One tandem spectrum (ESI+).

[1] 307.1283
major [over 30%]	88.0761 [C4H10NO+]	289.1186 [C15H17N2O4+ (H2O lost)]	307.1285 [precursor]
moderate [5 to 30%]	201.0905 [C13H13O2+]	229.0965	247.1071	247.1436	261.1112	261.1231 [C14H17N2O3+ (CH2O2 lost)]	275.1019	275.1384	279.1695	289.1545	290.1016
Interpretation: Ion formula C15H19N2O5+; adduct and structure open. A better scan would help confirm this. Estimated probability 0.95. Observed at 168 s.

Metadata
Source given for the study: environmental samples
Instrument: QExactive+
Sample metadata: material: seawater DOM extract (SPE PPL) mixed with algal extract; treatment: marine DOM only
Data set: DOM LCMS Interlab Ring Trial - Lab 9
Accession: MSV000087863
